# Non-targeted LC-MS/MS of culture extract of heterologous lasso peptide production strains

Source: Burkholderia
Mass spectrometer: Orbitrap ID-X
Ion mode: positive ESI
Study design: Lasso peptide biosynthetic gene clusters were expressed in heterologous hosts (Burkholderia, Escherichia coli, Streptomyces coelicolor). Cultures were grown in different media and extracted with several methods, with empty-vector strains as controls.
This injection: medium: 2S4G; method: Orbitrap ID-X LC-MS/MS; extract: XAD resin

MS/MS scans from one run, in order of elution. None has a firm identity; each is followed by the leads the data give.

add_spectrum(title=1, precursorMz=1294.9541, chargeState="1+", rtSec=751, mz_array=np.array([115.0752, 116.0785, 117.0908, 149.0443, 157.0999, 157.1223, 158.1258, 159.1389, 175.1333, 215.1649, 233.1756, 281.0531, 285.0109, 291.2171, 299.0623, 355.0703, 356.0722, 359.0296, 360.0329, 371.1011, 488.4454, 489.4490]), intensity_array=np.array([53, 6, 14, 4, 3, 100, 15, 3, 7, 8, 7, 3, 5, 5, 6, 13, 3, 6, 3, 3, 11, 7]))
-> Ion formula probably C66H136NO22+. This ion alone may not settle the call.
Peak formulas, by exact mass: 488.4454 C32H58NO2+; 359.0296 C6H15O17+; 355.0703 C18H13NO7+•; 299.0623 C9H15O11+; 291.2171 C15H31O5+; 233.1756 C12H25O4+; 215.1649 C12H23O3+; 175.1333 C9H19O3+; 157.1223 C9H17O2+; 117.0908 C6H13O2+; 115.0752 C6H11O2+

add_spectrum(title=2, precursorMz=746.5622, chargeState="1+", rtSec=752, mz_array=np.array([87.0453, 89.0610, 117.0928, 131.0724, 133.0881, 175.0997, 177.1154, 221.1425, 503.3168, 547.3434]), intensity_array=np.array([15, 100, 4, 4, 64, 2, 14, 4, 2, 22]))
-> Ion formula probably C37H80NO13+.

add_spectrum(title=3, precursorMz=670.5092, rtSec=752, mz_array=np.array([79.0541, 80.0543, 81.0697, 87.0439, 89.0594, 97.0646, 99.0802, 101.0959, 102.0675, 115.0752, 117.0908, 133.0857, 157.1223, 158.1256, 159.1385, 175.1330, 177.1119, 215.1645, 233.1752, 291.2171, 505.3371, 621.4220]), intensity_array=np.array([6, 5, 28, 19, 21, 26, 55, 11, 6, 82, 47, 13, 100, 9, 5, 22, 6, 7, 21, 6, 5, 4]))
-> Ion formula probably C34H72NO11+. This ion alone may not settle the call.
Peak formulas, by exact mass: 291.2171 C15H31O5+; 233.1752 C12H25O4+; 215.1645 C12H23O3+; 177.1119 C8H17O4+; 175.1330 C9H19O3+; 159.1385 C9H19O2+; 157.1223 C9H17O2+; 133.0857 C6H13O3+; 117.0908 C6H13O2+; 115.0752 C6H11O2+; 101.0959 C6H13O+; 99.0802 C6H11O+; 97.0646 C6H9O+; 89.0594 C4H9O2+; 87.0439 C4H7O2+; 81.0697 C6H9+; 79.0541 C6H7+

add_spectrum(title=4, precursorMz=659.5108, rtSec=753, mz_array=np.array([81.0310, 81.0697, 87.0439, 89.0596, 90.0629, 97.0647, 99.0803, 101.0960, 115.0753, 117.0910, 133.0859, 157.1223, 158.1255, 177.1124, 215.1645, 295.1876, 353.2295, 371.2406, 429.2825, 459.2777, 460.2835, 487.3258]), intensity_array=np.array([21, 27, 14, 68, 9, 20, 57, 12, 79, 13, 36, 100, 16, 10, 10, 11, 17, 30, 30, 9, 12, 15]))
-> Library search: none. No confident formula. Fragments with one fitting formula: 157.1223 C9H17O2+, 133.0859 C6H13O3+, 117.0910 C6H13O2+, 115.0753 C6H11O2+, 101.0960 C6H13O+, 99.0803 C6H11O+, 97.0647 C6H9O+, 89.0596 C4H9O2+, 87.0439 C4H7O2+, 81.0697 C6H9+. Often a marker: 133.0859 (polyethylene glycol unit), 89.0596 (polyethylene glycol unit); isomers are possible.

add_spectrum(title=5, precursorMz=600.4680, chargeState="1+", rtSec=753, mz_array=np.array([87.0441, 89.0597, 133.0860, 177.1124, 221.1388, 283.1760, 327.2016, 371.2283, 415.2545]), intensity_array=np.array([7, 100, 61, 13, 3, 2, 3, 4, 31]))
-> [M+NH4]+ of C30H62O10; probably Polidocanol, CCCCCCCCCCCCOCCOCCOCCOCCOCCOCCOCCOCCOCCO or a near isomer. Likely class: Organooxygen compounds.
Peak formulas, by exact mass: 415.2545 C18H39O10+ loss of C12H27N; 177.1124 C8H17O4+; 133.0860 C6H13O3+; 89.0597 C4H9O2+; 87.0441 C4H7O2+
Candidates for C30H62O10 [M+NH4]+, with the chance of each: Polidocanol, CCCCCCCCCCCCOCCOCCOCCOCCOCCOCCOCCOCCOCCO: 86%; not listed: 14%

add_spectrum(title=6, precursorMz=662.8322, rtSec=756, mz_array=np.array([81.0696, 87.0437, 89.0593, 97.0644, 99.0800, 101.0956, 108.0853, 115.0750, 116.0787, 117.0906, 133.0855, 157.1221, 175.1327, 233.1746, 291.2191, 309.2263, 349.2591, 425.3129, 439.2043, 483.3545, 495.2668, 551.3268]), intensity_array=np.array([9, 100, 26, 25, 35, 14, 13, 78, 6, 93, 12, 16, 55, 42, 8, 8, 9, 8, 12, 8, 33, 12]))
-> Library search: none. No confident formula. Fragments with one fitting formula: 89.0593 C4H9O2+, 87.0437 C4H7O2+, 81.0696 C6H9+. Often a marker: 89.0593 (polyethylene glycol unit); isomers are possible.

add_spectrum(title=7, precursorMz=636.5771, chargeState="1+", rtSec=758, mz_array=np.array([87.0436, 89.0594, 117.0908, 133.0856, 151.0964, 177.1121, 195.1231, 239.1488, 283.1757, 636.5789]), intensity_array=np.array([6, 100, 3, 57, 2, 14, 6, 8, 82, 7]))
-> Ion formula probably C36H78NO7+.
Peak formulas, by exact mass: 636.5789 precursor; 283.1757 C12H27O7+; 239.1488 C10H23O6+; 195.1231 C8H19O5+; 87.0436 C4H7O2+
Candidates for C36H74O7 [M+NH4]+, with the chance of each: CCCCCCCCCCCCOCCOCCOCCOCCOCCOCCOCCCCCCCCCCCC: 9%; CCCCCCCCCCCCCCCCCCCCCCCCOCCOCCOCCOCCOCCOCCO (in silico): 8%; not listed: 83%

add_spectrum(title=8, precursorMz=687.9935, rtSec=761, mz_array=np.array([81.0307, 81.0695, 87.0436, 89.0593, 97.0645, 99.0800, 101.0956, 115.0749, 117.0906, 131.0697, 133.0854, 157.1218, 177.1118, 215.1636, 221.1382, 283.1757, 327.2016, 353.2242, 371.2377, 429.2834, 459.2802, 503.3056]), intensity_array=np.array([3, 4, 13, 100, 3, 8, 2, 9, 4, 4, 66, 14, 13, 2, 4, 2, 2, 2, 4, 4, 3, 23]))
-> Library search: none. No confident formula. Fragments with one fitting formula: 89.0593 C4H9O2+, 87.0436 C4H7O2+. Often a marker: 89.0593 (polyethylene glycol unit); isomers are possible.
